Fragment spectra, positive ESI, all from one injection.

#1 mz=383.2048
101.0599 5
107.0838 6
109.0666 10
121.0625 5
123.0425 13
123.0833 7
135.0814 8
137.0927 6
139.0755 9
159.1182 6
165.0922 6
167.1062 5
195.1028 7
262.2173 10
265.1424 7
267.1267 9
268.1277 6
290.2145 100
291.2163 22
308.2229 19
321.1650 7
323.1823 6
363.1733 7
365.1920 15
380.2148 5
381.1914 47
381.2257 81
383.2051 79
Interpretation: Losses from the precursor: H2O to 365.1920. Small ions: 135.0814 C9H11O+. Elutes at 4.6 min.

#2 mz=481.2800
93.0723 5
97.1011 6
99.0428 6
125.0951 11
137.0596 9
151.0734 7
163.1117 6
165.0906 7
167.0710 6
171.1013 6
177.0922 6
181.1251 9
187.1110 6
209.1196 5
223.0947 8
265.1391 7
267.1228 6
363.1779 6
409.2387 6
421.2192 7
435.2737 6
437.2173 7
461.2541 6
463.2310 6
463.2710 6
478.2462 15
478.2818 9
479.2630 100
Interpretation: Tentative formulas, best first: C26H41O8+ 0.75; C27H37N4O4+ 0.24. Top candidate: [M+H]+ of C26H40O8. Assuming C26H41O8+: peaks explained: 463.2710 C26H39O7+, 437.2173 C23H33O8+, 435.2737 C25H39O6+, 421.2192 C23H33O7+, 409.2387 C26H33O4+, 363.1779 C20H27O6+, 267.1228 C14H19O5+, 223.0947 C12H15O4+, 187.1110 C13H15O+, 177.0922 C11H13O2+, 171.1013 C9H15O3+, 167.0710 C9H11O3+, 165.0906 C10H13O2+, 163.1117 C11H15O+, 137.0596 C8H9O2+, 125.0951 C8H13O+, 99.0428 C5H7O2+, 97.1011 C7H13+. Elutes at 4.9 min.

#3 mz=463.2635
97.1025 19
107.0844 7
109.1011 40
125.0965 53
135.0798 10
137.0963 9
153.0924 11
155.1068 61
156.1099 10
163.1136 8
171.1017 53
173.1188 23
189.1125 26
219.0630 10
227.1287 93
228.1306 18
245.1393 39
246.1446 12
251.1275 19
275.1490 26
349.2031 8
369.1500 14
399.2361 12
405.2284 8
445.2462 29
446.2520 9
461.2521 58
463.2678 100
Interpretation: Tentative formulas, best first: C21H39N2O9+ 0.16. Small ions: 109.1011 C8H13+. Elutes at 5.2 min.

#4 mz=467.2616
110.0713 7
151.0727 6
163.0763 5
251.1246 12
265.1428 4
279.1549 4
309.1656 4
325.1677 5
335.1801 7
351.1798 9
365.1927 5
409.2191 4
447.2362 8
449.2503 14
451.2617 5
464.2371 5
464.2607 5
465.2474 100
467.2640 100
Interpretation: Losses from the precursor: H2O to 449.2503. Elutes at 4.6 min.

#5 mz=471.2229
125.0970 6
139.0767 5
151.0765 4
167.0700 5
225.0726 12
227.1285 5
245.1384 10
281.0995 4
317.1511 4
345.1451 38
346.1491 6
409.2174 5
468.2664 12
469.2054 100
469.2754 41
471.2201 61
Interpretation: Ion formula probably C21H36NaO10+. The call may need more than this one scan. Elutes at 4.9 min.

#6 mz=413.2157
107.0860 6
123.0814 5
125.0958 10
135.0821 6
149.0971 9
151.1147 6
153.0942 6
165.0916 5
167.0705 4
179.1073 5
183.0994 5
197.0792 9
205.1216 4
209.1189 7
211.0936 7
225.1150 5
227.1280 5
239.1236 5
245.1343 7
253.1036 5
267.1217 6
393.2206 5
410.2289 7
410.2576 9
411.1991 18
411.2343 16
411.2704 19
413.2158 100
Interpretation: Small ions: 149.0971 C10H13O+, 123.0814 C8H11O+, 107.0860 C8H11+. Elutes at 5.0 min.

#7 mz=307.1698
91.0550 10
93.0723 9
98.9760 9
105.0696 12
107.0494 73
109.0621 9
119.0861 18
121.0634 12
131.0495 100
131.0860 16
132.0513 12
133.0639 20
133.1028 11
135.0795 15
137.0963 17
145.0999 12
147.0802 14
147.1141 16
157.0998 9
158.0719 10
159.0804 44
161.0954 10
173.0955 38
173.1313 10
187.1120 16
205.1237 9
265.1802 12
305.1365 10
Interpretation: Tentative formulas, best first: C21H23O2+ 0.76. Assuming C21H23O2+: fragments: 205.1237 C13H17O2+, 187.1120 C13H15O+, 173.1313 C13H17+, 173.0955 C12H13O+, 161.0954 C11H13O+, 159.0804 C11H11O+, 157.0998 C12H13+, 147.0802 C10H11O+, 145.0999 C11H13+, 137.0963 C9H13O+, 135.0795 C9H11O+, 133.0639 C9H9O+, 131.0860 C10H11+, 131.0495 C9H7O+, 121.0634 C8H9O+, 119.0861 C9H11+, 107.0494 C7H7O+, 105.0696 C8H9+, 91.0550 C7H7+. Elutes at 4.7 min.

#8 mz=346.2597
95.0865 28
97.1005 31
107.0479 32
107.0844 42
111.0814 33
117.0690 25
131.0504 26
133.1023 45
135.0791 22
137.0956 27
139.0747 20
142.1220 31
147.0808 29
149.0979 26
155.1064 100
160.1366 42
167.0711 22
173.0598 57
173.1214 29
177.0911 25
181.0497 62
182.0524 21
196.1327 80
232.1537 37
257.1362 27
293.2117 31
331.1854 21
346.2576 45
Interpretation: Likely formula C18H35NO5 ([M+H]+, ion C18H36NO5+). This scan alone may not settle the call. Estimated probability 0.78. Elutes at 4.6 min.
Peak assignments: 95.0865 C7H11+; 97.1005 C7H13+; 107.0479 C7H7O+; 107.0844 C8H11+; 111.0814 C7H11O+; 117.0690 C9H9+; 133.1023 C10H13+; 135.0791 C9H11O+; 137.0956 C9H13O+; 139.0747 C8H11O2+; 142.1220 C8H16NO+; 147.0808 C10H11O+; 155.1064 C9H15O2+; 167.0711 C9H11O3+; 177.0911 C11H13O2+; 232.1537 C11H22NO4+; 293.2117 C18H29O3+; 346.2576 C18H36NO5+ (precursor)

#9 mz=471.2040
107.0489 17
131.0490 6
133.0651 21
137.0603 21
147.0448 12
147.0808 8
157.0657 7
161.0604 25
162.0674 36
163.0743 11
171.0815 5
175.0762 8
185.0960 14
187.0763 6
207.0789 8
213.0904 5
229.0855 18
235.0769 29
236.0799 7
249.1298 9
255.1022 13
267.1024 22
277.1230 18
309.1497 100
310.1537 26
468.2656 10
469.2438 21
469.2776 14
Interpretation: Ion formula probably C26H31O8+. This scan alone may not settle the call. Estimated probability 0.70. Elutes at 5.0 min.
Peak assignments: 107.0489 C7H7O+; 131.0490 C9H7O+; 133.0651 C9H9O+; 137.0603 C8H9O2+; 147.0448 C9H7O2+; 147.0808 C10H11O+; 157.0657 C11H9O+; 161.0604 C10H9O2+; 163.0743 C10H11O2+; 171.0815 C12H11O+; 175.0762 C11H11O2+; 185.0960 C13H13O+; 187.0763 C12H11O2+; 207.0789 C15H11O+; 213.0904 C14H13O2+; 229.0855 C14H13O3+; 235.0769 C16H11O2+; 255.1022 C16H15O3+; 267.1024 C17H15O3+; 277.1230 C19H17O2+; 309.1497 C20H21O3+

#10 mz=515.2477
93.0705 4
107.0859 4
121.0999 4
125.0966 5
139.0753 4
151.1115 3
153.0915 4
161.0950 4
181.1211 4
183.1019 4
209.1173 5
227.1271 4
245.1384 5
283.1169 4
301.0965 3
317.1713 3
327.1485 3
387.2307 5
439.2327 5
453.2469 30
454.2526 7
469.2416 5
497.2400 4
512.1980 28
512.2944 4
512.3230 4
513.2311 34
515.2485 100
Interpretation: Losses from the precursor: H2O to 497.2400, CH2O2 to 469.2416. Small ions: 107.0859 C8H11+, 93.0705 C7H9+. Elutes at 5.0 min.

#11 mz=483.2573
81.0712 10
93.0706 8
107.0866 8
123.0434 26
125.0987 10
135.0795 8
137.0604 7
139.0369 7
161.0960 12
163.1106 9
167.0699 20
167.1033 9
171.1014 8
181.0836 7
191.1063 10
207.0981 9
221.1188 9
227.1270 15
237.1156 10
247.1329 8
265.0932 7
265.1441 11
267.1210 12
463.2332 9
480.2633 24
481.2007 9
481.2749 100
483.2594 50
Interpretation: Small ions: 107.0866 C8H11+, 93.0706 C7H9+. Elutes at 5.3 min.

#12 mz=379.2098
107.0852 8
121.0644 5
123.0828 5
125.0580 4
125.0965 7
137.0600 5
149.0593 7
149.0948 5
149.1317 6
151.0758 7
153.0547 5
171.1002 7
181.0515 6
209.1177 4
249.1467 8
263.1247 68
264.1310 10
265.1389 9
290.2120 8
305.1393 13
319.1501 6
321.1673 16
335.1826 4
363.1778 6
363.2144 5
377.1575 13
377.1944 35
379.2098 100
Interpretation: Ion formula probably C19H32NaO6+. Estimated probability 0.71. Elutes at 4.6 min.
Peak assignments: 107.0852 C8H11+; 121.0644 C8H9O+; 125.0580 C5H10NaO2+; 125.0965 C8H13O+; 137.0600 C8H9O2+; 149.0593 C9H9O2+; 149.1317 C11H17+; 151.0758 C9H11O2+; 153.0547 C8H9O3+; 209.1177 C12H17O3+; 263.1247 C13H20NaO4+; 265.1389 C13H22NaO4+; 319.1501 C16H24NaO5+; 363.1778 C18H28NaO6+; 379.2098 C19H32NaO6+ (precursor)
Structure candidates for C19H32O6 [M+Na]+, most likely first: Octalactin A, CC(C)C(O)CC1OC1(C)C(=O)C(C)C1CCC(C)C(O)CC(=O)O1 (0.20); none of these (0.80)

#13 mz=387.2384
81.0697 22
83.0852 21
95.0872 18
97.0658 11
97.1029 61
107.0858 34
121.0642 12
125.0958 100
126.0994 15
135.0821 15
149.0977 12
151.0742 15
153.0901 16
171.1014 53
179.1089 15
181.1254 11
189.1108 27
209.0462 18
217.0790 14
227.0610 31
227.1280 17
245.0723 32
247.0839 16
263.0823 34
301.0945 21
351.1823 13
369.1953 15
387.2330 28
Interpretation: Composition C20H35O7+; not identified further. This ion alone may not settle the call. Elutes at 5.3 min.

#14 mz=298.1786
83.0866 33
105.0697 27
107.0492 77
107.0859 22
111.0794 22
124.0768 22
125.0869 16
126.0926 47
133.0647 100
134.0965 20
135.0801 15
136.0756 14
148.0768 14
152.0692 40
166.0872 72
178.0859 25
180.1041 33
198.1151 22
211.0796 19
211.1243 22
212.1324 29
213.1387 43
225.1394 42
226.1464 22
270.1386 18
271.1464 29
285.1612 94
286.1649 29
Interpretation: Small ions: 134.0965 C9H12N+, 124.0768 C7H10NO+, 107.0859 C8H11+, 105.0697 C8H9+, 83.0866 C6H11+. Elutes at 4.7 min.

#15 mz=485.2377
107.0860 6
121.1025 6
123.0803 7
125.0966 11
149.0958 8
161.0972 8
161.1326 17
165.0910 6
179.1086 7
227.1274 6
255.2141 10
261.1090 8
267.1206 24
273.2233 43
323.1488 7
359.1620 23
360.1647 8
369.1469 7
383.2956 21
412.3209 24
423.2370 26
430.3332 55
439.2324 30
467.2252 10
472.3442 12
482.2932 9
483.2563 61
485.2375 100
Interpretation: Losses from the precursor: H2O to 467.2252, CH2O2 to 439.2324, C12H20O10 to 161.1326. Small ions: 161.1326 C12H17+, 125.0966 C8H13O+, 107.0860 C8H11+. Elutes at 5.2 min.

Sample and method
Species: Homo sapiens
Mass spectrometer: maXis
Preparation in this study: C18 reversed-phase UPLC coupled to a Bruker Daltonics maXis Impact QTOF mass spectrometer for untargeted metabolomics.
Method: C18 RP-UPLC, Bruker maXis Impact
Project: ONR Fecal match - ONR Plasma match
